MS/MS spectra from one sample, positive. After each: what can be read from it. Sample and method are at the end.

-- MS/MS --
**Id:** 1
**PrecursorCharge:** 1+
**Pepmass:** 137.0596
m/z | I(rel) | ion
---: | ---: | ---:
55.0185 | 83 | C3H3O+
56.9654 | 127 | 
56.9917 | 84 | 
67.0546 | 393 | C5H7+
71.9588 | 98 | 
79.0544 | 565 | C6H7+
81.0335 | 866 | C5H5O+
81.0699 | 752 | C6H9+
91.0542 | 367 | C7H7+
95.0491 | 160 | C6H7O+
109.0649 | 498 | C7H9O+
114.9708 | 960 | 
119.0332 | 89 | 
132.9587 | 169 | 
137.0586 | 999 | C8H9O2+ precursor
Result: Composition C8H9O2+; not identified further. Estimated probability 1.00. Eluted at 2.0 min.
Ranked candidates: alpha-Methyl-2-furanacrolein, CC(C=O)=Cc1ccco1 as [M+H]+, p=12% | Furfuryl propionate, CCC(=O)OCc1ccco1 as [M+H-H2O]+, p=4% | 3-(3-Furanyl)-2-methyl-2-propenal, CC(C=O)=Cc1ccoc1 as [M+H]+, p=3% | none of these, p=81%

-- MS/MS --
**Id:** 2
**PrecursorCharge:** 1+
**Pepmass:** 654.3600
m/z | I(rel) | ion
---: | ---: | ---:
70.0653 | 80 | C4H8N+
72.0810 | 23 | 
86.0964 | 274 | C5H12N+
104.1068 | 273 | C5H14NO+
120.0808 | 29 | 
124.9990 | 23 | 
184.0731 | 999 | C5H15NO4P+
471.2344 | 23 | 
595.2292 | 24 | 
Result: Best ion formula, uncertain: C30H57NO12P+. Estimated probability 0.80. Eluted at 3.9 min.

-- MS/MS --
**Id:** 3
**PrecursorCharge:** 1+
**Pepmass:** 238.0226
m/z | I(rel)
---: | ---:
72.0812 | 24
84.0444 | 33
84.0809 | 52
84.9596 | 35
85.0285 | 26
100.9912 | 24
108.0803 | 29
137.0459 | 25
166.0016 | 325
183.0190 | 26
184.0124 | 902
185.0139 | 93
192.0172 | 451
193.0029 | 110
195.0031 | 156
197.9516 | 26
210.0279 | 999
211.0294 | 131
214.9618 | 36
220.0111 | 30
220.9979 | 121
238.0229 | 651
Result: Likely metal adduct ion. Estimated probability 0.56. Eluted at 0.3 min.

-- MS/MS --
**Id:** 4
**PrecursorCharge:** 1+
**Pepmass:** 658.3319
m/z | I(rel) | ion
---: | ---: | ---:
64.9695 | 62 | 
70.0654 | 156 | C4H8N+
72.0809 | 115 | C4H10N+
84.0804 | 75 | C5H10N+
86.0965 | 865 | C5H12N+
91.9160 | 62 | 
104.1071 | 80 | C5H14NO+
184.0732 | 78 | 
337.8525 | 74 | 
475.2669 | 999 | 
599.2581 | 302 | C27H45NaO11P+
Result: Best ion formula, uncertain: C30H54NNaO11P+. Estimated probability 0.59. Eluted at 4.7 min.
Ranked candidates for C30H54NO11P [M+Na]+: CCCCCC(O)C=CC1C(O)CC(O)C1CC=CCCCC(=O)OCC(COP(=O)([O-])OCC[N+](C)(C)C)OC(C)=O, p=9% | CCCCCC(O)C=CC1C(O)CC(O)C1CC=CCCCC(=O)OC(COC(C)=O)COP(=O)([O-])OCC[N+](C)(C)C, p=4% | none of these, p=87%

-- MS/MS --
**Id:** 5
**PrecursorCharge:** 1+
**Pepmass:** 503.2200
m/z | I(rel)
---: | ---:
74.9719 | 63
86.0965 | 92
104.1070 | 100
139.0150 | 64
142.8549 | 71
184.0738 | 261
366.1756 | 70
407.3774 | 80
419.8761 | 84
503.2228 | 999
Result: Fragments with one fitting formula: 104.1070 C5H14NO+, 86.0965 C5H12N+. Ranked ion formulas (unconfirmed): C20H36N2NaO11+, score 0.32. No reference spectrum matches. Eluted at 4.2 min.

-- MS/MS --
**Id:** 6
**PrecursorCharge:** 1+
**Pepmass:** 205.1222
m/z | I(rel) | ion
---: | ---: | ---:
79.0545 | 77 | C6H7+
81.0700 | 111 | C6H9+
84.9597 | 552 | 
95.0492 | 83 | C6H7O+
102.9703 | 103 | 
107.0487 | 70 | C7H7O+
107.0857 | 75 | C8H11+
109.0646 | 277 | C7H9O+
113.9632 | 73 | 
117.0695 | 337 | C9H9+
131.0854 | 460 | C10H11+
133.0643 | 79 | C9H9O+
143.0856 | 73 | C11H11+
145.0644 | 105 | C10H9O+
145.1006 | 385 | C11H13+
148.8989 | 151 | 
159.0798 | 140 | C11H11O+
159.1160 | 118 | C12H15+
161.0952 | 104 | C11H13O+
166.9091 | 77 | 
187.1112 | 273 | C13H15O+
205.1226 | 999 | C13H17O2+ precursor
Result: Composition C13H17O2+; not identified further. Estimated probability 0.99. Eluted at 3.8 min.

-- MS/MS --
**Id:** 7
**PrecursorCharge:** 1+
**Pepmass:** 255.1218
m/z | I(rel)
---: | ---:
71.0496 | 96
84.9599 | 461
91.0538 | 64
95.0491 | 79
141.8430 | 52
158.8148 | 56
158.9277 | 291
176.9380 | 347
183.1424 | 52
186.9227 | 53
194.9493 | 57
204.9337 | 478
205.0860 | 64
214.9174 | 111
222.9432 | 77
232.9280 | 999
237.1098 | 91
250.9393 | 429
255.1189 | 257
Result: Likely inorganic or metal-containing ion. Estimated probability 0.80. Eluted at 3.5 min.

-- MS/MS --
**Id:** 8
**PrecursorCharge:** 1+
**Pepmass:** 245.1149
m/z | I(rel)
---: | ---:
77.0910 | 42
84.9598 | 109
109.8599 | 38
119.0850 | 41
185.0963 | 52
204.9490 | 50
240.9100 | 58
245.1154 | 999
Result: Best ion formula, uncertain: C13H18NaO3+. Another ion of the same compound would help confirm this. Eluted at 3.8 min.

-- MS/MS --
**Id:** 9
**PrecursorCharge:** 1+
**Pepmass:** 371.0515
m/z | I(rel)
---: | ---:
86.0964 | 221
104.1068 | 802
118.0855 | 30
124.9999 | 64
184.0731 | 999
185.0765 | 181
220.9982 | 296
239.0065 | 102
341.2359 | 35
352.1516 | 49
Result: Ranked ion formulas (unconfirmed): C12H16N2NaO8S+, score 0.80. If right, neutral C12H16N2O8S, [M+Na]+. Assuming C12H16N2NaO8S+: main product ions: 220.9982 C7H6N2NaO3S+, 184.0731 C10H11NNaO+, 86.0964 C5H12N+. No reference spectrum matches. Eluted at 0.5 min.

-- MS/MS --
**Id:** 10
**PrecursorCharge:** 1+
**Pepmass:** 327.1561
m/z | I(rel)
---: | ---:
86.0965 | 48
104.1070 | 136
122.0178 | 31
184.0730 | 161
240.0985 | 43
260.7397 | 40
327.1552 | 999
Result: Fragments with one fitting formula: 104.1070 C5H14NO+, 86.0965 C5H12N+. No formula scored well. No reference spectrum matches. Eluted at 4.5 min.

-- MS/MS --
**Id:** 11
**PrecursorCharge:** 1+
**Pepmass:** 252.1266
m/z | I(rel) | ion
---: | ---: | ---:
84.9598 | 36 | 
120.0112 | 34 | 
138.0219 | 999 | C3H8NO3S+
252.1278 | 92 | C10H22NO4S+ precursor
Result: Best ion formula, uncertain: C10H22NO4S+. Estimated probability 0.64. Eluted at 2.4 min.
Ranked candidates for C10H21NO4S [M+H]+: CCCCCC(=O)CCNCCS(=O)(=O)O (in silico), p=17% | none of these, p=83%

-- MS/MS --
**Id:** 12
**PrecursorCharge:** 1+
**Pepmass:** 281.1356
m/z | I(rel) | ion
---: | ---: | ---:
70.0463 | 36 | 
70.0785 | 43 | 
104.8518 | 40 | 
237.1099 | 213 | C11H18NaO4+
281.1353 | 999 | C13H22NaO5+ precursor
Result: Best ion formula, uncertain: C13H22NaO5+. Estimated probability 0.64. Eluted at 2.1 min.

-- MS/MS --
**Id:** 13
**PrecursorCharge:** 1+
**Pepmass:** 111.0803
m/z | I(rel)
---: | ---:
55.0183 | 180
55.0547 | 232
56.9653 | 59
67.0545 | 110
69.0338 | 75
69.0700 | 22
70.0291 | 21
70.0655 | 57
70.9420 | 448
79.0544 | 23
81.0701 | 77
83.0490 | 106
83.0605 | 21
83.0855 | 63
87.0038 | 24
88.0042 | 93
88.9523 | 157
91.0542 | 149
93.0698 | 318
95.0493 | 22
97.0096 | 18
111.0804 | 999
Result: Losses from the precursor: H2O to 93.0698, C2H4 to 83.0490, CH2O to 81.0701, C4H8 to 55.0183. Fragments with one fitting formula: 93.0698 C7H9+, 83.0855 C6H11+, 83.0490 C5H7O+, 81.0701 C6H9+, 79.0544 C6H7+, 70.0655 C4H8N+, 69.0338 C4H5O+, 67.0545 C5H7+, 55.0547 C4H7+, 55.0183 C3H3O+. No formula scored well. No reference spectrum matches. Eluted at 3.9 min.

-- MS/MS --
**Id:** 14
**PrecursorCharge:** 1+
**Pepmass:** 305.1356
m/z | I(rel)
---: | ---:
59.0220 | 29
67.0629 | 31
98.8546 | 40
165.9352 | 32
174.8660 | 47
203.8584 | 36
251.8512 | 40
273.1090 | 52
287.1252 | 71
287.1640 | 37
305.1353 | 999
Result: Best ion formula, uncertain: C15H22NaO5+. Eluted at 3.6 min.

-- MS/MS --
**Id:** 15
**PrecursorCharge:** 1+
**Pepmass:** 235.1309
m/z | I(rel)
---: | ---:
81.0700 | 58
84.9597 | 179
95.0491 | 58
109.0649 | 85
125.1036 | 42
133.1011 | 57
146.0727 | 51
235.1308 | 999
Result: Fragments with one fitting formula: 133.1011 C10H13+, 109.0649 C7H9O+, 95.0491 C6H7O+, 81.0700 C6H9+. No formula scored well. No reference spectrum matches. Eluted at 3.5 min.

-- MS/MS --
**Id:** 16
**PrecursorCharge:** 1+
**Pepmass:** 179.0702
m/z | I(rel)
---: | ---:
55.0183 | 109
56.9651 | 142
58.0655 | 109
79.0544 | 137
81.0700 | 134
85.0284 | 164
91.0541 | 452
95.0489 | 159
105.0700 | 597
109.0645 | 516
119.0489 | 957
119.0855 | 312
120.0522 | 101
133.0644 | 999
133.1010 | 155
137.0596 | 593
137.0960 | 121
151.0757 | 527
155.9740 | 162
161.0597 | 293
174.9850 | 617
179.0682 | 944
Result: Losses from the precursor: C2H2O to 137.0596, CH2O2 to 133.0644, C2H4O2 to 119.0489, C2H2O3 to 105.0700. Fragments with one fitting formula: 151.0757 C9H11O2+, 119.0855 C9H11+, 109.0645 C7H9O+, 105.0700 C8H9+, 95.0489 C6H7O+, 91.0541 C7H7+, 85.0284 C4H5O2+, 81.0700 C6H9+, 79.0544 C6H7+, 58.0655 C3H8N+, 55.0183 C3H3O+. No formula scored well. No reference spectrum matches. Eluted at 3.3 min.

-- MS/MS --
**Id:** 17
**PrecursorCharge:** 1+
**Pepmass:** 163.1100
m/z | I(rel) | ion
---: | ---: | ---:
57.0339 | 141 | C3H5O+
67.0545 | 65 | C5H7+
79.0542 | 176 | C6H7+
80.9451 | 118 | 
91.0542 | 131 | C7H7+
93.0697 | 165 | C7H9+
105.0697 | 241 | C8H9+
107.0492 | 152 | C7H7O+
107.0854 | 145 | C8H11+
113.9635 | 209 | 
116.9660 | 164 | 
117.0698 | 280 | C9H9+
119.0853 | 43 | C9H11+
121.0647 | 169 | C8H9O+
121.1008 | 46 | C9H13+
130.0777 | 70 | C10H10+•
131.9744 | 46 | 
135.1166 | 70 | C10H15+
139.9819 | 384 | 
140.0299 | 293 | 
145.1013 | 619 | C11H13+
163.1117 | 999 | C11H15O+ precursor
Result: Likely formula C11H14O ([M+H]+, ion C11H15O+). Estimated probability 0.79. Eluted at 3.7 min.

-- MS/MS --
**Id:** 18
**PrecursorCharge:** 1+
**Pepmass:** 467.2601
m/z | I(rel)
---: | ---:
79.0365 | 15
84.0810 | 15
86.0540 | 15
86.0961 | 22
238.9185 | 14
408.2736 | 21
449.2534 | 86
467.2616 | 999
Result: Fragments with one fitting formula: 86.0961 C5H12N+, 84.0810 C5H10N+. No formula scored well. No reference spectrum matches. Eluted at 3.9 min.

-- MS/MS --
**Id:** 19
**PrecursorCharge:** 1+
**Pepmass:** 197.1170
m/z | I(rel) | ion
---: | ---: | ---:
81.0334 | 134 | C5H5O+
91.0542 | 999 | C7H7+
93.0694 | 60 | C7H9+
113.8571 | 64 | 
131.9261 | 65 | 
137.0968 | 91 | C9H13O+
141.0702 | 71 | 
152.0709 | 63 | 
152.1068 | 82 | 
165.0911 | 63 | C10H13O2+
169.1007 | 151 | 
174.9849 | 286 | 
197.1171 | 304 | C11H17O3+ precursor
Result: Best ion formula, uncertain: C11H17O3+. Estimated probability 0.87. Eluted at 3.2 min.
Ranked candidates for C11H16O3 [M+H]+: 2-(2-phenylmethoxyethoxy)ethanol, OCCOCCOCc1ccccc1, p=10% | none of these, p=90%

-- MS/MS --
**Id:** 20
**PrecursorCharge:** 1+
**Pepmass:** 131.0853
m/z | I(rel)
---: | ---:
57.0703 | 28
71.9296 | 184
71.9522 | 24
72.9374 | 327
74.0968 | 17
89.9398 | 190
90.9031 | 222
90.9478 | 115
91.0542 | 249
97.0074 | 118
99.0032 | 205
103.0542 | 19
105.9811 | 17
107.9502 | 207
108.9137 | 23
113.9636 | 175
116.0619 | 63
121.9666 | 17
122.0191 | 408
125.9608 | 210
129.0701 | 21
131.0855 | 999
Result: Composition C10H11+; not identified further. Another ion of the same compound would help confirm this. Much of the strong signal is not assigned to this ion. Eluted at 4.6 min.

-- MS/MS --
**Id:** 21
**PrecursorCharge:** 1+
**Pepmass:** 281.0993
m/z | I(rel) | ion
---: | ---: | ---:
54.9865 | 61 | 
237.1100 | 148 | C9H13N6O2+
281.0989 | 999 | C10H13N6O4+ precursor
Result: Likely formula C10H12N6O4 ([M+H]+, ion C10H13N6O4+). This scan alone may not settle the call. Estimated probability 0.72. Eluted at 2.1 min.

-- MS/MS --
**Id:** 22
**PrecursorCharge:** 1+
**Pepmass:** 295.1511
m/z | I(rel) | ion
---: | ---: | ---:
84.9596 | 218 | 
93.0699 | 58 | C7H9+
182.8133 | 52 | 
203.1063 | 65 | C13H15O2+
277.1402 | 392 | C14H22NaO4+
295.1505 | 999 | C14H24NaO5+ precursor
Result: Best ion formula, uncertain: C14H24NaO5+. Estimated probability 0.87. Eluted at 3.8 min.

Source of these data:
Organism or sample type: Mus musculus
MS platform: Q Exactive
Preparation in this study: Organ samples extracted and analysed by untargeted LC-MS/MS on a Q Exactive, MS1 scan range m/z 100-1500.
Run details: material: heart; sex: female
Study: ABX 3D Mouse Plates 22-28
